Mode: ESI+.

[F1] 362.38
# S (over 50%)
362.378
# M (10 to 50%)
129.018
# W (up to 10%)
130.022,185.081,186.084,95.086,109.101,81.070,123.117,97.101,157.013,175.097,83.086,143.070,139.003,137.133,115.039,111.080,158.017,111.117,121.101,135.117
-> Fragments with one fitting formula: 157.013 C6H5O5+, 129.018 C5H5O4+, 123.117 C9H15+, 109.101 C8H13+, 97.101 C7H13+, 95.086 C7H11+, 83.086 C6H11+, 81.070 C6H9+. It comes off at 10.6 min.

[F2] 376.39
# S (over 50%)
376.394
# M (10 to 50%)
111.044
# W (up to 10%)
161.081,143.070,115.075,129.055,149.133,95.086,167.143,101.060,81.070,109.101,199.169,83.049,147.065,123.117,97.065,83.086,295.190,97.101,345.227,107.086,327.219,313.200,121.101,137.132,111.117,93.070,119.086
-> Fragments with one fitting formula: 167.143 C11H19O+, 161.081 C7H13O4+, 149.133 C11H17+, 147.065 C6H11O4+, 143.070 C7H11O3+, 137.132 C10H17+, 129.055 C6H9O3+, 123.117 C9H15+, 121.101 C9H13+, 115.075 C6H11O2+, 111.044 C6H7O2+, 109.101 C8H13+, 107.086 C8H11+, 101.060 C5H9O2+, 97.101 C7H13+, 97.065 C6H9O+, 95.086 C7H11+, 83.086 C6H11+, 83.049 C5H7O+, 81.070 C6H9+. It comes off at 10.6 min.

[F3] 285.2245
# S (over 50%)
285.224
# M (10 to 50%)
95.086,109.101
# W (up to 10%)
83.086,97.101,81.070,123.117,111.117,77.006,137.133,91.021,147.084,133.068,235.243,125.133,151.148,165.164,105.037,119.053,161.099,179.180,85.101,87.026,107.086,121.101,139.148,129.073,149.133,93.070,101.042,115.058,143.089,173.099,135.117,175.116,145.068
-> Fragments with one fitting formula: 165.164 C12H21+, 151.148 C11H19+, 139.148 C10H19+, 137.133 C10H17+, 125.133 C9H17+, 123.117 C9H15+, 111.117 C8H15+, 109.101 C8H13+, 97.101 C7H13+, 95.086 C7H11+, 85.101 C6H13+, 83.086 C6H11+, 81.070 C6H9+. It comes off at 10.7 min.

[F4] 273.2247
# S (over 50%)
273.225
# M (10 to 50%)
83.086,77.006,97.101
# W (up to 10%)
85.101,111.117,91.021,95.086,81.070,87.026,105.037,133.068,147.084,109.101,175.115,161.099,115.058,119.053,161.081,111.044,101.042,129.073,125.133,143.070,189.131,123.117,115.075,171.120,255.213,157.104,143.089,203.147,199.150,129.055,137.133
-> Fragments with one fitting formula: 125.133 C9H17+, 111.117 C8H15+, 97.101 C7H13+, 85.101 C6H13+, 83.086 C6H11+. It comes off at 10.7 min.

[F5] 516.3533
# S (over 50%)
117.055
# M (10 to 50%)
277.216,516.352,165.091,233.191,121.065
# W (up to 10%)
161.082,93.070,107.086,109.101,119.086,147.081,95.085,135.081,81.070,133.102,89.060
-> Fragments with one fitting formula: 161.082 C7H13O4+, 121.065 C8H9O+, 117.055 C5H9O3+, 109.101 C8H13+, 107.086 C8H11+, 93.070 C7H9+. It comes off at 10.7 min.

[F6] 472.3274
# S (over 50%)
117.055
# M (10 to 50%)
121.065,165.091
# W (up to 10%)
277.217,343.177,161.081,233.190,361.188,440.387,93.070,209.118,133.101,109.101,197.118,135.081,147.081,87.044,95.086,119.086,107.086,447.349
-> Fragments with one fitting formula: 161.081 C7H13O4+, 121.065 C8H9O+, 117.055 C5H9O3+, 93.070 C7H9+. It comes off at 10.8 min.

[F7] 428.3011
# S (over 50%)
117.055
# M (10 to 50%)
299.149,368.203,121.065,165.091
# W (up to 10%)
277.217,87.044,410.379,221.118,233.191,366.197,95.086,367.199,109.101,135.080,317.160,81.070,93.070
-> Fragments with one fitting formula: 121.065 C8H9O+, 117.055 C5H9O3+, 87.044 C4H7O2+. It comes off at 10.8 min.

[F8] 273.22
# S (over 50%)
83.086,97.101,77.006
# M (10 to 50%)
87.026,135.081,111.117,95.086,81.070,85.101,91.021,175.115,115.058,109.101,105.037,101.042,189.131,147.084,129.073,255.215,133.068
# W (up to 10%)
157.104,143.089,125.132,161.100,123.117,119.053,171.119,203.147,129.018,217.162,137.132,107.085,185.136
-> Fragments with one fitting formula: 135.081 C9H11O+, 125.132 C9H17+, 123.117 C9H15+, 111.117 C8H15+, 109.101 C8H13+, 97.101 C7H13+, 95.086 C7H11+, 85.101 C6H13+, 83.086 C6H11+, 81.070 C6H9+. It comes off at 10.8 min.

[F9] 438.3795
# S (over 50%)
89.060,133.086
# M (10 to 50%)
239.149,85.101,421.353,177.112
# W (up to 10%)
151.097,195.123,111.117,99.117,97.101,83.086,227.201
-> Fragments with one fitting formula: 151.097 C6H15O4+, 133.086 C6H13O3+, 89.060 C4H9O2+, 85.101 C6H13+. It comes off at 10.8 min.

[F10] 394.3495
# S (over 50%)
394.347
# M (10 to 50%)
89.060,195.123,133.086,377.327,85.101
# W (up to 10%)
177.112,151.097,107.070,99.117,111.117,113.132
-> Fragments with one fitting formula: 151.097 C6H15O4+, 133.086 C6H13O3+, 107.070 C4H11O3+, 89.060 C4H9O2+, 85.101 C6H13+. It comes off at 10.8 min.

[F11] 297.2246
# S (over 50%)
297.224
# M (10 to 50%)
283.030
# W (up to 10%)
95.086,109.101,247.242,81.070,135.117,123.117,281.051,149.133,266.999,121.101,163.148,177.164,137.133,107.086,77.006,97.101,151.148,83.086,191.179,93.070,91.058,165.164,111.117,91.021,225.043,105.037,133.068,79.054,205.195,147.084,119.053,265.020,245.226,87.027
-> Fragments with one fitting formula: 165.164 C12H21+, 163.148 C12H19+, 151.148 C11H19+, 149.133 C11H17+, 137.133 C10H17+, 135.117 C10H15+, 123.117 C9H15+, 121.101 C9H13+, 111.117 C8H15+, 109.101 C8H13+, 107.086 C8H11+, 97.101 C7H13+, 95.086 C7H11+, 93.070 C7H9+, 83.086 C6H11+, 81.070 C6H9+, 79.054 C6H7+. It comes off at 10.9 min.

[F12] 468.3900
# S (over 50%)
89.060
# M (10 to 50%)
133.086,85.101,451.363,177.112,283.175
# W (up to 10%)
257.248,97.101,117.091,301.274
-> Fragments with one fitting formula: 133.086 C6H13O3+, 89.060 C4H9O2+, 85.101 C6H13+. It comes off at 10.9 min.

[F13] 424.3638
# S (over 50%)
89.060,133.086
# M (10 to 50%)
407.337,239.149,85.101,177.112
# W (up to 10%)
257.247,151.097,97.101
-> Fragments with one fitting formula: 133.086 C6H13O3+, 89.060 C4H9O2+, 85.101 C6H13+. It comes off at 10.9 min.

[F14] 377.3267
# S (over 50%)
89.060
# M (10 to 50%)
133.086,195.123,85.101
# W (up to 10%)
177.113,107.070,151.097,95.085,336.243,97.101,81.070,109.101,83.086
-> Fragments with one fitting formula: 151.097 C6H15O4+, 133.086 C6H13O3+, 107.070 C4H11O3+, 89.060 C4H9O2+, 85.101 C6H13+. It comes off at 10.9 min.

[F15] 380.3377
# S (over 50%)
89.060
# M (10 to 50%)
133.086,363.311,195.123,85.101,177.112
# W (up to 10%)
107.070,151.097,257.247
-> Fragments with one fitting formula: 151.097 C6H15O4+, 133.086 C6H13O3+, 107.070 C4H11O3+, 89.060 C4H9O2+, 85.101 C6H13+. It comes off at 10.9 min.

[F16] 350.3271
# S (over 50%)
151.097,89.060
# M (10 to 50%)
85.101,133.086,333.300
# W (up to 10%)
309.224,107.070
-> Fragments with one fitting formula: 151.097 C6H15O4+, 133.086 C6H13O3+, 89.060 C4H9O2+, 85.101 C6H13+. It comes off at 10.9 min.

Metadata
Source given for the study: environmental samples
Acquired on: Q Exactive
Material: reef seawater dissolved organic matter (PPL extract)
Extract: solid-phase extraction (PPL)
Setting: coral reef, Moorea
Project: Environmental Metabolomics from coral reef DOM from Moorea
